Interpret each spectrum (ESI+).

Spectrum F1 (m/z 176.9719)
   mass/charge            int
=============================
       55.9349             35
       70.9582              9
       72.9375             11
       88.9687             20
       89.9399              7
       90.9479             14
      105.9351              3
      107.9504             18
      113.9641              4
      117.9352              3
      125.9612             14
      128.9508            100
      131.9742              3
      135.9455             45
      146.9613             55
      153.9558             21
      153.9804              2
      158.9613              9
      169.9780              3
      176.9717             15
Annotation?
Reads as inorganic or metal-containing ion. (p = 0.80). RT 12.2 min.

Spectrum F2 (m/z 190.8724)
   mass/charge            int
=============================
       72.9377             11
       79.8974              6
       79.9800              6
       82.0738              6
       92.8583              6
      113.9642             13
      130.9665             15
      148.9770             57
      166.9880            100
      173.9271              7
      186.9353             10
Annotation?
Reads as inorganic or metal-containing ion. (p = 0.80). RT 12.2 min.

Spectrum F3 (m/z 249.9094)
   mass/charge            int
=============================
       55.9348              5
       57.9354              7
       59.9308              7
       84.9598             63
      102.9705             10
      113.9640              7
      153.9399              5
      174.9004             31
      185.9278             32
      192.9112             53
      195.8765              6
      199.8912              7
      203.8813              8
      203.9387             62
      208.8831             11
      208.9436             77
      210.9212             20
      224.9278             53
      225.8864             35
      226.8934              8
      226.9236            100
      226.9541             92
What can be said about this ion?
Reads as inorganic or metal-containing ion. (p = 0.80). RT 12.2 min.

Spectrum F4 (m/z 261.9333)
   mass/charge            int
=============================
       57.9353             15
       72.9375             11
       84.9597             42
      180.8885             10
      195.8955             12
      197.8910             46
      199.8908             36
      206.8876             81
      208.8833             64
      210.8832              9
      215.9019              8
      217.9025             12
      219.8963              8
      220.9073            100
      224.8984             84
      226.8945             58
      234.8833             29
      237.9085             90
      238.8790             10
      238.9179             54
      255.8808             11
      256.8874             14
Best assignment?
Reads as inorganic or metal-containing ion. (p = 0.80). RT 12.3 min.

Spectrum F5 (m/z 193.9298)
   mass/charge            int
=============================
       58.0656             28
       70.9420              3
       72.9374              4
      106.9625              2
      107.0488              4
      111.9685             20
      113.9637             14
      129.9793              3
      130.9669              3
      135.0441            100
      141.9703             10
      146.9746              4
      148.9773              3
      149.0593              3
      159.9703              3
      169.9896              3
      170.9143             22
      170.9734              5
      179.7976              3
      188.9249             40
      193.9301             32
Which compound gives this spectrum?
Reads as inorganic or metal-containing ion. A better scan would help confirm this. (p = 0.78). RT 12.3 min.

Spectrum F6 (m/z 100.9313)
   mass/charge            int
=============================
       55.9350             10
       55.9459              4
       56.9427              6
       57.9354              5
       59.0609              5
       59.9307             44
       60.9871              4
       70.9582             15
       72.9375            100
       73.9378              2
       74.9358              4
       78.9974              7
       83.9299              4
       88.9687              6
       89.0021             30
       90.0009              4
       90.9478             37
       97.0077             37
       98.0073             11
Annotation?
Reads as inorganic or metal-containing ion. (p = 0.80). RT 12.3 min.

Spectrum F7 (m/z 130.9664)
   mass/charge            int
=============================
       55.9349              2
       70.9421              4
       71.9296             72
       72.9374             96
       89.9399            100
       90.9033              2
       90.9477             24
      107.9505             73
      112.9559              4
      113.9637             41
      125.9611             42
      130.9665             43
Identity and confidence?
Reads as inorganic or metal-containing ion. (p = 0.80). RT 12.3 min.

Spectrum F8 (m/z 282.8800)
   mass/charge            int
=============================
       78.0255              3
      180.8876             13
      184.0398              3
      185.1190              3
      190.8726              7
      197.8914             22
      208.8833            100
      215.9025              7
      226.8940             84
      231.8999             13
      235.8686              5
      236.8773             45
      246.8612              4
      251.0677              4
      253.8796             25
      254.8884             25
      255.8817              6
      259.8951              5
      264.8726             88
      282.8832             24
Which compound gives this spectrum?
Reads as inorganic or metal-containing ion. (p = 0.80). RT 12.3 min.

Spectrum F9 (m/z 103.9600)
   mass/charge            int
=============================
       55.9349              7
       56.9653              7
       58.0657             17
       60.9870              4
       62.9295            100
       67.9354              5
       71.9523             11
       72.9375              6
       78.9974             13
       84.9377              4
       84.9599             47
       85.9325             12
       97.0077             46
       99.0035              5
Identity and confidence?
Reads as inorganic or metal-containing ion. (p = 0.80). RT 12.4 min.

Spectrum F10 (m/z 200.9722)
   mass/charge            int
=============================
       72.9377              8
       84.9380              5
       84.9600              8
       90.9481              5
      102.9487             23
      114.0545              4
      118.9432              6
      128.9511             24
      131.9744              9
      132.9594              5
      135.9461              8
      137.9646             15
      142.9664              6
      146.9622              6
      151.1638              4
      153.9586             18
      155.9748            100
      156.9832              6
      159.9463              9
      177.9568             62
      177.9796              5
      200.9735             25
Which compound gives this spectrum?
Reads as inorganic or metal-containing ion. (p = 0.80). RT 12.4 min.

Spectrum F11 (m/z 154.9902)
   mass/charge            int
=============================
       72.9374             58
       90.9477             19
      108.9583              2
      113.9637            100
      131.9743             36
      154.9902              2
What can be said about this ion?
Reads as inorganic or metal-containing ion. (p = 0.80). RT 12.4 min.

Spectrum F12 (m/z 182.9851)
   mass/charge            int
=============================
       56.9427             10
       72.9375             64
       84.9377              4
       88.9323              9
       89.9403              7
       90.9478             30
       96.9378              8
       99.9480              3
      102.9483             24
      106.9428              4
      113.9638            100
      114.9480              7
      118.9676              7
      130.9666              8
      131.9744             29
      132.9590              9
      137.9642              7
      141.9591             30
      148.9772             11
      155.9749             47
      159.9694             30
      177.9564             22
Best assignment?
Reads as inorganic or metal-containing ion. (p = 0.80). RT 12.4 min.

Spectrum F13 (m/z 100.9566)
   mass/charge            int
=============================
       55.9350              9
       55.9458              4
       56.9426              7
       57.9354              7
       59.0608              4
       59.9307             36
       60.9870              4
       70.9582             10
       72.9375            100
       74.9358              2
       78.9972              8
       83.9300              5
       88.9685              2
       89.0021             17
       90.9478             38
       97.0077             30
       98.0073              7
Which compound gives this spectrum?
Reads as inorganic or metal-containing ion. (p = 0.80). RT 12.4 min.

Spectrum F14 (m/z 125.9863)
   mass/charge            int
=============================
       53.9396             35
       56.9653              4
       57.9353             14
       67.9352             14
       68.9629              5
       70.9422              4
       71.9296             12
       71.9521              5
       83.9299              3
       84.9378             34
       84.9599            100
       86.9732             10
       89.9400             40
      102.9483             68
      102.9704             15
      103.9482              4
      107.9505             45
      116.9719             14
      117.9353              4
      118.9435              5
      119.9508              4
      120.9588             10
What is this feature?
Reads as inorganic or metal-containing ion. (p = 0.80). RT 12.4 min.

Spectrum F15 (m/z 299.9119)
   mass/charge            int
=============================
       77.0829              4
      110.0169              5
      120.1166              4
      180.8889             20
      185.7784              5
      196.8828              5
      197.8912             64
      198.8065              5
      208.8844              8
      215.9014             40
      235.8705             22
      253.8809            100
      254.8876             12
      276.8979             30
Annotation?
Reads as inorganic or metal-containing ion. (p = 0.80). RT 12.4 min.

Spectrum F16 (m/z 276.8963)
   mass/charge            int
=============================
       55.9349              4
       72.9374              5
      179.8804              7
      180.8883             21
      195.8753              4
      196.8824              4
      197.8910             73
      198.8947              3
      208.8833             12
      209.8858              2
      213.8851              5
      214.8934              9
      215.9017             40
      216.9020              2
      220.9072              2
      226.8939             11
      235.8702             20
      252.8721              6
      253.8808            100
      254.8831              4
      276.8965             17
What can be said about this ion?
Reads as inorganic or metal-containing ion. (p = 0.80). RT 12.5 min.

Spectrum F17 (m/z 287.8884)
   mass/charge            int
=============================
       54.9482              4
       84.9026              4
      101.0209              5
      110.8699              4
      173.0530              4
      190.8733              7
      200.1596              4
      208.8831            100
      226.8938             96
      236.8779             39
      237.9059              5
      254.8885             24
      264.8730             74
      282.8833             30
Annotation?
Reads as inorganic or metal-containing ion. (p = 0.80). RT 12.5 min.

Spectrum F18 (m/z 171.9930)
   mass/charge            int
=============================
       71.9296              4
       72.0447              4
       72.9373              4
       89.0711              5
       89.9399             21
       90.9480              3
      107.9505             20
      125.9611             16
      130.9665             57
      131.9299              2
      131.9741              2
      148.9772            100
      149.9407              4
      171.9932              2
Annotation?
Reads as inorganic or metal-containing ion. (p = 0.80). RT 12.5 min.

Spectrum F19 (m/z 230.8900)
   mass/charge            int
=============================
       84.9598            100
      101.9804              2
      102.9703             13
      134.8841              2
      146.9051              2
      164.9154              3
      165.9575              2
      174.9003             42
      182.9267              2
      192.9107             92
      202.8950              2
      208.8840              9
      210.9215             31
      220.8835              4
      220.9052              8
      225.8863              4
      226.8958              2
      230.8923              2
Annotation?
Reads as inorganic or metal-containing ion. (p = 0.80). RT 12.5 min.

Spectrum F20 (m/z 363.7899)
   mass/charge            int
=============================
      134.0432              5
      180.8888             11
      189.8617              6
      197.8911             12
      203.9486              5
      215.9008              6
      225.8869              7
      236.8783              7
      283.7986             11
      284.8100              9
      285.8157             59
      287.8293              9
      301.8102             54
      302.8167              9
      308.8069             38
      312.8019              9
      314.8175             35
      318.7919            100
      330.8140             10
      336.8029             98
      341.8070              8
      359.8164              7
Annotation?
Reads as inorganic or metal-containing ion. (p = 0.80). RT 12.5 min.

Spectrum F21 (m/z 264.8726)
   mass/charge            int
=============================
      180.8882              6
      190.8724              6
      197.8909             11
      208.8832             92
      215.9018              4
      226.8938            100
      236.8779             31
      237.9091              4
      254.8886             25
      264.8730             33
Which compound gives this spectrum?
Reads as inorganic or metal-containing ion. (p = 0.80). RT 12.5 min.

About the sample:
Organism or sample type: Mus musculus
Mass spectrometer: Q Exactive
Preparation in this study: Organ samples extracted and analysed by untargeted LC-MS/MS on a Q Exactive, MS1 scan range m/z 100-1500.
Sample metadata: sex: female; material: lung
Data set: ABX 3D Mouse Plates 22-28
Keywords: 3DMouse
